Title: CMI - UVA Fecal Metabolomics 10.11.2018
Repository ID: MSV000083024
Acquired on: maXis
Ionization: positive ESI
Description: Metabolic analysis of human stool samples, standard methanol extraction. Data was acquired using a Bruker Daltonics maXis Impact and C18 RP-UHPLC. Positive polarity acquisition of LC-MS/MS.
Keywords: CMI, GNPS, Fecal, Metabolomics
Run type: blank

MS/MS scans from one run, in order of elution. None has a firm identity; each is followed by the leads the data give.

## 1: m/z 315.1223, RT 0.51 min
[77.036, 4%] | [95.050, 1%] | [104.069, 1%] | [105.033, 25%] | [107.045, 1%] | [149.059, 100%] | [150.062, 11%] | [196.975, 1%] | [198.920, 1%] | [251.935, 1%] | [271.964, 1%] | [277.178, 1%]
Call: [M+H]+ of C18H18O5, probably Diethylene glycol dibenzoate, O=C(OCCOCCOC(=O)c1ccccc1)c1ccccc1.
Chance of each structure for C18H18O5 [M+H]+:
Diethylene glycol dibenzoate, O=C(OCCOCCOC(=O)c1ccccc1)c1ccccc1 84%
none of these 16%
Peak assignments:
149.059 C9H9O2+ (piece *CCOC(=O)c1ccccc1)
105.033 C7H5O+ benzoyl

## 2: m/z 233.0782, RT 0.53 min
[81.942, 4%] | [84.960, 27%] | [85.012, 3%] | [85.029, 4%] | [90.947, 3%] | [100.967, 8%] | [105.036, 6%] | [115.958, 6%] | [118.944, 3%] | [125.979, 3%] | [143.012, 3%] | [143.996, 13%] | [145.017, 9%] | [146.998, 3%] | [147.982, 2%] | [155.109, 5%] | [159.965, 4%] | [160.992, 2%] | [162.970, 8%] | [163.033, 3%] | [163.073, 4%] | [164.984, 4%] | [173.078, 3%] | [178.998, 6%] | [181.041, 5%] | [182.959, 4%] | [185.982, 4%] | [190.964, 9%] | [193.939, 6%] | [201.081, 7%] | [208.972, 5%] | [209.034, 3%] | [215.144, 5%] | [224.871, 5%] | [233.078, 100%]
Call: Ion formula probably C11H14NaO4+. This ion alone may not settle the call.

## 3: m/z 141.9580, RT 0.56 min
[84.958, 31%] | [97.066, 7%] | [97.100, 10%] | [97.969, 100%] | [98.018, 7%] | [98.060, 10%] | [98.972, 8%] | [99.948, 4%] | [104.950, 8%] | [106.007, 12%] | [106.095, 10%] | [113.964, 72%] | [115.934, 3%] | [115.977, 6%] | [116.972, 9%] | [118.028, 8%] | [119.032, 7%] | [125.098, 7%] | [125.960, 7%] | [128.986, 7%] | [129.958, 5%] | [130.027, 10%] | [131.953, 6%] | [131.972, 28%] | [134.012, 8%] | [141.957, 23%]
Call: Likely inorganic or metal-containing ion.

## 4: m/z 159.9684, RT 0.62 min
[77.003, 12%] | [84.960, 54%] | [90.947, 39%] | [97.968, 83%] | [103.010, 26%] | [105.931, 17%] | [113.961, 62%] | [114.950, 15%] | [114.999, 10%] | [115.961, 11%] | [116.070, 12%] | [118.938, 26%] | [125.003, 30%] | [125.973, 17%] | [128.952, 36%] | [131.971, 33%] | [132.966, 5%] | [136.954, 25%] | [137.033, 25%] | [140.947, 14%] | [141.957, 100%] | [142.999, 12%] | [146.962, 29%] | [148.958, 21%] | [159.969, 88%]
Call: Likely inorganic or metal-containing ion. A better scan would help confirm this.

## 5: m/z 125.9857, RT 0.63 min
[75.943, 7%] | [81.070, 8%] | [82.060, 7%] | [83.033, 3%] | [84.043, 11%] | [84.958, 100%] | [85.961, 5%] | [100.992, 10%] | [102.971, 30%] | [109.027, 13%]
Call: Probably not a sample metabolite as such: calcium adduct ion, CaC3H4NO2+.

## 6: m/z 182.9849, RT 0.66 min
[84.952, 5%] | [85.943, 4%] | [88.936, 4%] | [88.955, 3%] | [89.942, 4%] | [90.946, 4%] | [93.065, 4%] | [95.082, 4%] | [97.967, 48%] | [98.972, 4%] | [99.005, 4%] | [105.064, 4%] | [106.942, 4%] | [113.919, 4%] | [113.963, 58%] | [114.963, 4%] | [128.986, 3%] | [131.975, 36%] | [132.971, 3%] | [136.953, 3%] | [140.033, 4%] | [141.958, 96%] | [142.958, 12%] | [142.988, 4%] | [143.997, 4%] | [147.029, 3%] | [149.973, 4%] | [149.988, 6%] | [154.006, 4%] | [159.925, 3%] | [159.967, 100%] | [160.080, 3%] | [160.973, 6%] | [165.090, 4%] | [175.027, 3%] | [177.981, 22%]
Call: Likely inorganic or metal-containing ion.

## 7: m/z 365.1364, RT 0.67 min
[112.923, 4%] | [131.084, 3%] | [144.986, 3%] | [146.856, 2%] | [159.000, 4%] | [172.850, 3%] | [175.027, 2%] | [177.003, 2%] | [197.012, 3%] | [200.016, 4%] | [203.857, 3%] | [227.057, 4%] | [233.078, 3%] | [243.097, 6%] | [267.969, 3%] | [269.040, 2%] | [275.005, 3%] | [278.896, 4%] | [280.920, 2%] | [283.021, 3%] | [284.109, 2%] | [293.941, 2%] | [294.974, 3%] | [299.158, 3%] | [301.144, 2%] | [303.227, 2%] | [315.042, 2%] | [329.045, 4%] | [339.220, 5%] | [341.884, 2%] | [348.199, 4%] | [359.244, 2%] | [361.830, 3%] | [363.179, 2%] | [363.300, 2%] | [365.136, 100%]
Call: Ion formula probably C20H22NaO5+. A better scan would help confirm this.

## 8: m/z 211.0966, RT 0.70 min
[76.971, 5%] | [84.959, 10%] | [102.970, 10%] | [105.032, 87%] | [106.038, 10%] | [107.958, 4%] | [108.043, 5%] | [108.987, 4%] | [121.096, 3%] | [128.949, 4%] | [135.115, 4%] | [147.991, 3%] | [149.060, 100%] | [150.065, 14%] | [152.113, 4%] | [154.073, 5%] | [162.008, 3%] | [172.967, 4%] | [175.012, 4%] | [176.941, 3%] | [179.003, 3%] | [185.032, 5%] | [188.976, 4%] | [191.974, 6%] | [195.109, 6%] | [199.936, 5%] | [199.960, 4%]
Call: Composition C11H15O4+; not identified further. A better scan would help confirm this.

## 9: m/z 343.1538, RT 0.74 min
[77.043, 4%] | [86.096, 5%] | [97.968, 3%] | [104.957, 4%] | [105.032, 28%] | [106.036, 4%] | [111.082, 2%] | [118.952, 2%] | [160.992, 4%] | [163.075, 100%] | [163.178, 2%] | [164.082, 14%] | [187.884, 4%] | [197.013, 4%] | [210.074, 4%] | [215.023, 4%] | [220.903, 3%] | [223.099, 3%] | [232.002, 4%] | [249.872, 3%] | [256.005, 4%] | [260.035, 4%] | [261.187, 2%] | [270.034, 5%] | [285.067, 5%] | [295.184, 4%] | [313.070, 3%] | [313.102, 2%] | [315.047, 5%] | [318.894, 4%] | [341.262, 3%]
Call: Likely Di(propylene glycol) dibenzoate, CC(COCC(C)OC(=O)c1ccccc1)OC(=O)c1ccccc1 or a close isomer (C20H22O5, [M+H]+). A better scan would help confirm this.
Chance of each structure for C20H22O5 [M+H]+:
Di(propylene glycol) dibenzoate, CC(COCC(C)OC(=O)c1ccccc1)OC(=O)c1ccccc1 32%
2-(2-benzoyloxypropoxy)propyl benzoate, CC(COC(=O)c1ccccc1)OCC(C)OC(=O)c1ccccc1 20%
3-(3-benzoyloxypropoxy)propyl benzoate, O=C(OCCCOCCCOC(=O)c1ccccc1)c1ccccc1 10%
none of these 38%
Peak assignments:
163.075 C10H11O2+ loss of C10H12O3

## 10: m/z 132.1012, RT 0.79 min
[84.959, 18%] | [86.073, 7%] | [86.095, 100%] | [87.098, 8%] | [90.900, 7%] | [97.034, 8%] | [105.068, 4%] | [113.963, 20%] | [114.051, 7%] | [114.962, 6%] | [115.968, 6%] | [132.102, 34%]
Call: Composition C6H14NO2+; not identified further. A better scan would help confirm this.

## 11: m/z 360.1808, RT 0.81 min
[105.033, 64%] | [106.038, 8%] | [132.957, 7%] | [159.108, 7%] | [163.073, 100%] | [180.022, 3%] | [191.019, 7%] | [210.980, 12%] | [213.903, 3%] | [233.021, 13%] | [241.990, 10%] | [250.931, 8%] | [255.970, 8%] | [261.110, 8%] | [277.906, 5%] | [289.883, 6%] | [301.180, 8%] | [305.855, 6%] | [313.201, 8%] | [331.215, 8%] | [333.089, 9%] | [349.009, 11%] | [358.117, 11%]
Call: Ion formula probably C20H26NO5+. Much of the strong signal is not assigned to this ion.

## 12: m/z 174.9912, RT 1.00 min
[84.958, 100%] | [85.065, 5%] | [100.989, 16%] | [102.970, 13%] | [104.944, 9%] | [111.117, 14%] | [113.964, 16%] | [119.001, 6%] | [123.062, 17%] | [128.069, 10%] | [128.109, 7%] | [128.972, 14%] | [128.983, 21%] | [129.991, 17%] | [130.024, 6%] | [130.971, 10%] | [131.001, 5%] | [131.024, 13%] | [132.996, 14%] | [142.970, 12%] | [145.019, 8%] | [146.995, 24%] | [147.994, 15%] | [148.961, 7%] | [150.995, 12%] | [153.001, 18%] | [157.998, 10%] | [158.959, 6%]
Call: Ion formula probably C5H4ClN2O3+. Much of the strong signal is not assigned to this ion.

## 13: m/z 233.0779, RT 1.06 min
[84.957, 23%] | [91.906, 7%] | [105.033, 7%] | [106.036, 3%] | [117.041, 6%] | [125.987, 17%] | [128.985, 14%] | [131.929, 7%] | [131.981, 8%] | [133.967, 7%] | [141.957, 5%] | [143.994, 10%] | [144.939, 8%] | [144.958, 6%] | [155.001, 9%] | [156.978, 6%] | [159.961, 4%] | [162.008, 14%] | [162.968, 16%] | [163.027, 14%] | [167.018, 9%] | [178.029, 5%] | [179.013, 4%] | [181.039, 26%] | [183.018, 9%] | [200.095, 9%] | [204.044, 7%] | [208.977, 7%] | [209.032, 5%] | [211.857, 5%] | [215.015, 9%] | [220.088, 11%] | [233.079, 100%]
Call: Ion formula probably C11H14NaO4+. This ion alone may not settle the call. Much of the strong signal is not assigned to this ion.

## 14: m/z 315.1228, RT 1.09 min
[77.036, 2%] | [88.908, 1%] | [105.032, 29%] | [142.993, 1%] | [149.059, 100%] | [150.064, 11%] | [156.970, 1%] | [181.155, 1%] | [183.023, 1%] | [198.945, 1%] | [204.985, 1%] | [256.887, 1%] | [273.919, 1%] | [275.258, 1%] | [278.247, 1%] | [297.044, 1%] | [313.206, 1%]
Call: Ion C18H19O5+, likely [M+H]+ of C18H18O5; structure open. A better scan would help confirm this.
Chance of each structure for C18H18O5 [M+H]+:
Diethylene glycol dibenzoate, O=C(OCCOCCOC(=O)c1ccccc1)c1ccccc1 33%
none of these 67%
Peak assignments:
149.059 C9H9O2+ loss of C9H10O3

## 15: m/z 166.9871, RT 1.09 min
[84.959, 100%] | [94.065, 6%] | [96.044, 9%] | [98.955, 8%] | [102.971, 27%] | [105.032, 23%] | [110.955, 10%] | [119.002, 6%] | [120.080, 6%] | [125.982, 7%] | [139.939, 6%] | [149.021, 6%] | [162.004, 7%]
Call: Likely inorganic or metal-containing ion.

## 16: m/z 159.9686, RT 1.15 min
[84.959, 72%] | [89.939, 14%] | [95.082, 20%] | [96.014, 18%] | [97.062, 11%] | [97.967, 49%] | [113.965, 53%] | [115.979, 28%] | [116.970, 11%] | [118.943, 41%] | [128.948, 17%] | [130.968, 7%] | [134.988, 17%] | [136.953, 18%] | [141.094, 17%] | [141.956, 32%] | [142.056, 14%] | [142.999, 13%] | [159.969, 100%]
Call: Losses from the precursor: CO2 to 115.979. No confident formula. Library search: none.
